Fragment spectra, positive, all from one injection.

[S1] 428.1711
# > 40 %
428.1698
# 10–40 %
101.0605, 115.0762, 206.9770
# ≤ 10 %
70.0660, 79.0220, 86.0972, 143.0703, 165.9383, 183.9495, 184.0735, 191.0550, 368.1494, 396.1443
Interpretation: Low-mass fragments fit 115.0762 C6H11O2+, 101.0605 C5H9O2+, 86.0972 C5H12N+, 70.0660 C4H8N+. Commonly read as 70.0660 (proline immonium), though other structures fit. Ranked ion formulas (unconfirmed): C18H31NNaO7S+ (82% of fragment height). Retention 2.7 min.

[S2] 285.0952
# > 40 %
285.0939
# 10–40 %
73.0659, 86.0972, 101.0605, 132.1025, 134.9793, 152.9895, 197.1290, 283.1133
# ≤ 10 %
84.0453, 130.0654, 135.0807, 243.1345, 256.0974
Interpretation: Low-mass fragments fit 132.1025 C6H14NO2+, 130.0654 C9H8N+, 101.0605 C5H9O2+, 84.0453 C4H6NO+, 73.0659 C4H9O+. Commonly read as 130.0654 (indole methylene), 84.0453 (glutamate or glutamine fragment), though other structures fit. Retention 2.7 min.

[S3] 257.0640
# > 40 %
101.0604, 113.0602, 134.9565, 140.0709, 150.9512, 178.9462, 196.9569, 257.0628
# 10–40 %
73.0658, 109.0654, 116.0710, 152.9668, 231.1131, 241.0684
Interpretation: Low-mass fragments fit 113.0602 C6H9O2+, 101.0604 C5H9O2+, 73.0658 C4H9O+. Retention 2.7 min.

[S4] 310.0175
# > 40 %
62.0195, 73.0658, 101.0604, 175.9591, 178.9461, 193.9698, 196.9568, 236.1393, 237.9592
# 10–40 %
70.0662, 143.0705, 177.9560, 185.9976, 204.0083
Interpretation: Low-mass fragments fit 101.0604 C5H9O2+, 73.0658 C4H9O+, 70.0662 C4H8N+. Commonly read as 70.0662 (proline immonium), though other structures fit. Retention 2.7 min.

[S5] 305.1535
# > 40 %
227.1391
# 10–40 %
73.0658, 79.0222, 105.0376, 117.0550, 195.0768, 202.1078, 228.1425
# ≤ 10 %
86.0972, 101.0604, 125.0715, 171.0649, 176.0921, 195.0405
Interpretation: Low-mass fragments fit 125.0715 C6H9N2O+, 117.0550 C5H9O3+, 101.0604 C5H9O2+, 86.0972 C5H12N+, 73.0658 C4H9O+. Retention 2.8 min.

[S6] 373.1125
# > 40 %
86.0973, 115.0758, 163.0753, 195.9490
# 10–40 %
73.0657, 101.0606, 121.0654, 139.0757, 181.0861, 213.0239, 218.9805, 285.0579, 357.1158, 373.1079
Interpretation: Low-mass fragments fit 115.0758 C6H11O2+, 101.0606 C5H9O2+, 86.0973 C5H12N+, 73.0657 C4H9O+. Commonly read as 86.0973 (leucine or isoleucine immonium), though other structures fit. Retention 2.8 min.

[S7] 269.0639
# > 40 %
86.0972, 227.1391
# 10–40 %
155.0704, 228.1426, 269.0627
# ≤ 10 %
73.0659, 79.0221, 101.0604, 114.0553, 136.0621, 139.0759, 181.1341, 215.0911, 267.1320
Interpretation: Low-mass fragments fit 101.0604 C5H9O2+, 73.0659 C4H9O+. Retention 2.8 min.

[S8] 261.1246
# > 40 %
86.0608 [C4H8NO+], 120.0812 [C8H10N+], 215.1181 [C13H15N2O+], 261.1233 [C14H17N2O3+ precursor]
# 10–40 %
68.0505 [C4H6N+], 73.0658 [C4H9O+], 157.0761 [C10H9N2+], 175.0869 [C10H11N2O+], 187.1234 [C12H15N2+], 189.0761, 233.1284 [C13H17N2O2+]
# ≤ 10 %
121.0847, 171.0653, 243.1240
Interpretation: Ion C14H17N2O3+, likely [M+H]+ of C14H16N2O3; structure open. Retention 2.8 min.

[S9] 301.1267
# > 40 %
229.0684 [C8H14NaO6+], 301.1259 [C12H22NaO7+ precursor]
# 10–40 %
62.0196, 123.0480, 130.0657, 135.0809, 157.0111 [C4H6NaO5+], 191.0708 [C11H11O3+], 223.9440, 261.1234
# ≤ 10 %
101.0605 [C5H9O2+], 116.9864, 163.0753 [C10H11O2+], 230.0723
Interpretation: Ion C12H22NaO7+, likely [M+Na]+ of C12H22O7; structure open. Another ion of the same compound would help confirm this. Retention 2.8 min.

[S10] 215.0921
# > 40 %
73.0658 [C4H9O+], 87.0449 [C4H7O2+], 100.0765, 101.0604 [C5H9O2+]
# 10–40 %
111.0445 [C6H7O2+], 115.0394 [C5H7O3+], 129.0551 [C6H9O3+], 142.0865, 151.0732
# ≤ 10 %
86.0972, 117.0550 [C5H9O3+], 168.1021, 213.1095, 215.0915 [C10H15O5+ precursor]
Interpretation: Best ion formula, uncertain: C10H15O5+. May be an in-source fragment. Retention 2.8 min.

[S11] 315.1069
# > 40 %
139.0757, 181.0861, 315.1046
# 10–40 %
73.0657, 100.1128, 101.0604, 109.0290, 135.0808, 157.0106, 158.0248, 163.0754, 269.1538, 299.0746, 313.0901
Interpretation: Precursor loses C6H8O6 to 139.0757. Low-mass fragments fit 109.0290 C6H5O2+, 101.0604 C5H9O2+, 100.1128 C6H14N+, 73.0657 C4H9O+. Retention 2.8 min.

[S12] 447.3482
# > 40 %
121.0653
# 10–40 %
101.0606 [C5H9O2+], 115.0758 [C6H11O2+], 122.0686, 181.0847, 227.1066 [C15H15O2+], 247.0485, 255.1016, 261.0252, 275.0439, 293.0555, 350.1389, 380.1490, 398.1602
Interpretation: Best ion formula, uncertain: C28H47O4+. A better scan would help confirm this. Retention 2.8 min.

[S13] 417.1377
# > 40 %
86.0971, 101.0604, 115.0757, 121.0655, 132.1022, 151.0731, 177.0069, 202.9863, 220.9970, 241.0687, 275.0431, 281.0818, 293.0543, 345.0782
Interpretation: Low-mass fragments fit 115.0757 C6H11O2+, 101.0604 C5H9O2+, 86.0971 C5H12N+. Commonly read as 86.0971 (leucine or isoleucine immonium), though other structures fit. Retention 2.8 min.

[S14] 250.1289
# > 40 %
73.0658 [C4H9O+], 86.0973, 101.0604 [C5H9O2+], 129.0551 [C6H9O3+], 215.0916 [C10H15O5+]
# 10–40 %
61.0117, 87.0449 [C4H7O2+], 115.0394 [C5H7O3+], 116.9864, 121.0288 [C7H5O2+], 143.0343, 143.0706 [C7H11O3+], 150.9514, 151.0389 [C8H7O3+]
Interpretation: Best ion formula, uncertain: C10H20NO6+. Retention 2.8 min.

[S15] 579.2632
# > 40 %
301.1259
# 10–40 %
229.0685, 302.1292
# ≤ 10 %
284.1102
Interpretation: Not annotated. Retention 2.9 min.

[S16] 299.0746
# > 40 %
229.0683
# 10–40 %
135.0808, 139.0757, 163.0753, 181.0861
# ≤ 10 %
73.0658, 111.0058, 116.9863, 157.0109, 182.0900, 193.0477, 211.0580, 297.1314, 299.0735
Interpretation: Low-mass fragments fit 73.0658 C4H9O+. Ranked ion formulas (unconfirmed): C11H16NaO8+ (74% of fragment height). Retention 2.9 min.

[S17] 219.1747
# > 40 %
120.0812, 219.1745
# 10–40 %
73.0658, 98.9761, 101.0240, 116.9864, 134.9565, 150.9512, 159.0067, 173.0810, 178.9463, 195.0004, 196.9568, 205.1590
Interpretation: Low-mass fragments fit 73.0658 C4H9O+. Retention 2.9 min.

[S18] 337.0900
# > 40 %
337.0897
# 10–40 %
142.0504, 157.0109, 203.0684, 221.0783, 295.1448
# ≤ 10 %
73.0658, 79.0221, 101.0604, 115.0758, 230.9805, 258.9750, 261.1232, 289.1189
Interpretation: Low-mass fragments fit 142.0504 C6H8NO3+, 115.0758 C6H11O2+, 101.0604 C5H9O2+, 73.0658 C4H9O+. Retention 2.9 min.

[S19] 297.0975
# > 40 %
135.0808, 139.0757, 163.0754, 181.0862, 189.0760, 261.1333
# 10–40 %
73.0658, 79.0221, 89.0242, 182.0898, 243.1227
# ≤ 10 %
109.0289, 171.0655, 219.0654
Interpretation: Low-mass fragments fit 109.0289 C6H5O2+, 89.0242 C3H5O3+, 73.0658 C4H9O+. Ranked ion formulas (unconfirmed): C14H17O7+ (62% of fragment height). Retention 2.9 min.

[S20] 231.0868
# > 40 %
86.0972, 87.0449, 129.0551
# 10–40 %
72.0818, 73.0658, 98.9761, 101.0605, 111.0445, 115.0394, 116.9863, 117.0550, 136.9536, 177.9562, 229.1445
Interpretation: Low-mass fragments fit 129.0551 C6H9O3+, 117.0550 C5H9O3+, 115.0394 C5H7O3+, 111.0445 C6H7O2+, 101.0605 C5H9O2+, 87.0449 C4H7O2+, 73.0658 C4H9O+, 72.0818 C4H10N+. Retention 2.9 min.

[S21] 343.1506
# > 40 %
86.0973 [C5H12N+], 181.1339 [C10H17N2O+], 209.1288 [C11H17N2O2+]
# 10–40 %
68.0505 [C4H6N+], 70.0662 [C4H8N+], 79.0221, 153.1388 [C9H17N2+], 182.1376, 227.1391 [C11H19N2O3+]
# ≤ 10 %
105.0379, 113.0714 [C5H9N2O+], 203.9719, 210.1321, 273.0370
Interpretation: Best ion formula, uncertain: C15H23N2O7+. This spectrum alone may not be enough to confirm it. Retention 2.9 min.

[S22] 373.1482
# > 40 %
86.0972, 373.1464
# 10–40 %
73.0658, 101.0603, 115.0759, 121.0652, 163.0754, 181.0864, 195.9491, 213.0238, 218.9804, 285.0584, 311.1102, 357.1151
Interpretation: Low-mass fragments fit 115.0759 C6H11O2+, 101.0603 C5H9O2+, 86.0972 C5H12N+, 73.0658 C4H9O+. Commonly read as 86.0972 (leucine or isoleucine immonium), though other structures fit. Retention 2.9 min.

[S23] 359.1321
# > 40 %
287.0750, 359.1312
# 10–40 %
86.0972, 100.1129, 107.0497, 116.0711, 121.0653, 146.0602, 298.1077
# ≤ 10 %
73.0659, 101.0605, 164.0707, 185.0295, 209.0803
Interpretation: Reads as metal adduct ion. Retention 2.9 min.

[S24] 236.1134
# > 40 %
73.0658 [C4H9O+], 101.0604 [C5H9O2+], 113.0602 [C6H9O2+], 129.0551 [C6H9O3+], 155.0703 [C8H11O3+], 173.0809 [C8H13O4+], 183.0656 [C9H11O4+], 201.0760 [C9H13O5+], 213.0239
# 10–40 %
62.0196, 79.0222, 101.0241 [C4H5O3+], 136.0760, 158.9770
Interpretation: Best ion formula, uncertain: C9H18NO6+. Retention 2.9 min.

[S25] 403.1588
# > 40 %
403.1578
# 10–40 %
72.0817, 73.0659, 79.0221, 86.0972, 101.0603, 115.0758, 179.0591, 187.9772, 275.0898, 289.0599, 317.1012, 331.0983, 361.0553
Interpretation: Low-mass fragments fit 115.0758 C6H11O2+, 101.0603 C5H9O2+, 86.0972 C5H12N+, 72.0817 C4H10N+. Commonly read as 86.0972 (leucine or isoleucine immonium), though other structures fit. Retention 2.9 min.

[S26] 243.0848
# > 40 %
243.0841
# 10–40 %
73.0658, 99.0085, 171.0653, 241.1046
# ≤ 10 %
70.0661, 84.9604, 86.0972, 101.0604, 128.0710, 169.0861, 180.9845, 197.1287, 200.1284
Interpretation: Precursor loses C2H2O3 to 169.0861. Low-mass fragments fit 101.0604 C5H9O2+, 73.0658 C4H9O+, 70.0661 C4H8N+. Commonly read as 70.0661 (proline immonium), though other structures fit. Retention 2.9 min.

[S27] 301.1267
# > 40 %
229.0683 [C8H14NaO6+], 301.1260 [C12H22NaO7+ precursor]
# 10–40 %
130.0656, 157.0110 [C4H6NaO5+]
# ≤ 10 %
62.0196, 73.0657, 101.0606, 161.9432, 193.0470, 223.9439, 230.0721, 261.1233, 266.0124, 282.1241
Interpretation: Ion C12H22NaO7+, likely [M+Na]+ of C12H22O7; structure open. Another ion of the same compound would help confirm this. Retention 2.9 min.

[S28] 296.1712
# > 40 %
73.0658 [C4H9O+], 189.0760, 243.1227 [C12H19O5+], 261.1333 [C12H21O6+]
# 10–40 %
79.0221, 86.0972, 89.0241 [C3H5O3+], 135.0809, 139.0757 [C8H11O2+], 143.0705 [C7H11O3+], 163.0755 [C10H11O2+], 171.0654, 181.0861 [C10H13O3+], 190.0793
Interpretation: Ion C12H26NO7+, likely [M+NH4]+ of C12H22O7; structure open. Retention 2.9 min.

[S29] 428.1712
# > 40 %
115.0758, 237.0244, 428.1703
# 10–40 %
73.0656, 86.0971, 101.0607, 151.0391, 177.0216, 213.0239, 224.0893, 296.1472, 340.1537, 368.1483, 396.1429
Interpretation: Low-mass fragments fit 115.0758 C6H11O2+, 101.0607 C5H9O2+, 86.0971 C5H12N+, 73.0656 C4H9O+. Commonly read as 86.0971 (leucine or isoleucine immonium), though other structures fit. Ranked ion formulas (unconfirmed): C18H31NNaO7S+ (91% of fragment height). Retention 2.9 min.

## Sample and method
Source: Fusarium fujikuroi
Mass spectrometer: Q Exactive
Study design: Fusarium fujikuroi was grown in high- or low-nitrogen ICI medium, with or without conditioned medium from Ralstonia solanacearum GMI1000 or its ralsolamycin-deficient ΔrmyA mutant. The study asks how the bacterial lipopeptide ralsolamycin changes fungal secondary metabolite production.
Treatment: conditioned medium of R. solanacearum GMI1000 (ralsolamycin producer)
Medium: low-nitrogen ICI medium (6 mM NH4NO3)
Material: culture extract
Project: Fusarium
